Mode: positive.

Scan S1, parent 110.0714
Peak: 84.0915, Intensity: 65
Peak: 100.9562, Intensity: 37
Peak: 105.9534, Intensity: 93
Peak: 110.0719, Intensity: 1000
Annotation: Ion formula probably C5H8N3+. Elutes at 14.6 min.

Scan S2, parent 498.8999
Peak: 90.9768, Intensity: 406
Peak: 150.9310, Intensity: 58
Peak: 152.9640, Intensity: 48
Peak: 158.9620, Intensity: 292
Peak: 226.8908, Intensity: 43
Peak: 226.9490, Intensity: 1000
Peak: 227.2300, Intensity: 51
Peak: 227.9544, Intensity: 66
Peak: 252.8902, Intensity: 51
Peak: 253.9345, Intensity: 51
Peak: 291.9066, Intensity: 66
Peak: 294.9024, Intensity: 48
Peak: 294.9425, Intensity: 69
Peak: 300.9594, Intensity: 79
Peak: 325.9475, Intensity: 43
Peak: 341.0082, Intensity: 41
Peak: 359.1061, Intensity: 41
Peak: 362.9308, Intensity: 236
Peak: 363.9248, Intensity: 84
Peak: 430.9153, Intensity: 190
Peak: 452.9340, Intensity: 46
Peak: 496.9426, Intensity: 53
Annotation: Reads as inorganic or metal-containing ion. (p = 0.80). Elutes at 14.6 min.

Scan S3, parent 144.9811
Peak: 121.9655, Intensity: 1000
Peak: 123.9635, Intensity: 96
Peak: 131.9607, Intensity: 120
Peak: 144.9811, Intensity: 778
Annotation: Reads as inorganic or metal-containing ion. (p = 0.80). Elutes at 14.6 min.

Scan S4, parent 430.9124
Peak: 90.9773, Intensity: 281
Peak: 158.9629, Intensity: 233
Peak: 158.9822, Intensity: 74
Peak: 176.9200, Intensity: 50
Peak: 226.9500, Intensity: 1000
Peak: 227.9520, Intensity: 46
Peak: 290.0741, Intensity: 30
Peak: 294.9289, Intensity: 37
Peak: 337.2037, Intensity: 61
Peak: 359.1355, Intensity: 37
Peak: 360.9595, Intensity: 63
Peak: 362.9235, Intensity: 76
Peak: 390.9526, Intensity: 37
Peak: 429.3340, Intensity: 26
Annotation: Reads as inorganic or metal-containing ion. (p = 0.80). Elutes at 14.6 min.

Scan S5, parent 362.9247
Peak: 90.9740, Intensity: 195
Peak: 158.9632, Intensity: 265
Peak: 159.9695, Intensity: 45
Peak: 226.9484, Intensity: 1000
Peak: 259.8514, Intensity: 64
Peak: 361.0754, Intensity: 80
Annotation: Reads as inorganic or metal-containing ion. (p = 0.80). Elutes at 14.6 min.

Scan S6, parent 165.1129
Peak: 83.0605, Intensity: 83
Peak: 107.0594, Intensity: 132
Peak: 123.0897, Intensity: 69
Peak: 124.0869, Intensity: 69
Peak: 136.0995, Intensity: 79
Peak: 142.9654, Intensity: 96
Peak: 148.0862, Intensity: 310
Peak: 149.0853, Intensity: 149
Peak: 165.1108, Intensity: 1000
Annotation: Losses from the precursor: NH3 to 148.0862. Elutes at 14.6 min.

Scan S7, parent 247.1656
Peak: 124.0856, Intensity: 1000 <C6H10N3+ (loss of C6H9N3)>
Peak: 129.0546, Intensity: 78
Peak: 133.9829, Intensity: 59
Peak: 144.0998, Intensity: 46
Peak: 148.0876, Intensity: 104 <C8H10N3+ (loss of C4H9N3)>
Peak: 206.1371, Intensity: 46
Peak: 208.9870, Intensity: 62
Peak: 247.1679, Intensity: 505 <precursor>
Annotation: Ion formula C12H19N6+; adduct and structure open. This scan alone may not settle the call. (p = 0.97). Elutes at 14.6 min.

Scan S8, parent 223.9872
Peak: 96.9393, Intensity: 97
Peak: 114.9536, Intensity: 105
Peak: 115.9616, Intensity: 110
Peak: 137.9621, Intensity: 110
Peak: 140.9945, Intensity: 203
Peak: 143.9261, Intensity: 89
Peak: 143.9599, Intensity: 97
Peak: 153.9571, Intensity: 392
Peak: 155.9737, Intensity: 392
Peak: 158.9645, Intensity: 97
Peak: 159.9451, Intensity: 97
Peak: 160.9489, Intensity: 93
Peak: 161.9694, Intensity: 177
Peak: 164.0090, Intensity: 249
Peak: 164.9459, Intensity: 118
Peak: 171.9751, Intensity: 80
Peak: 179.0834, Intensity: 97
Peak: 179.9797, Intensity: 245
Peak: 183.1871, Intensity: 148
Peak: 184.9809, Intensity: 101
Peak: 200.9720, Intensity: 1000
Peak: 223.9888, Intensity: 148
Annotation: Reads as inorganic or metal-containing ion. This scan alone may not settle the call. (p = 0.78). Elutes at 14.6 min.

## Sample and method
Sample origin: Citrus sinensis
Acquired on: maXis 4G
Run details: material: leaf; extract: ethanol (100%)
Data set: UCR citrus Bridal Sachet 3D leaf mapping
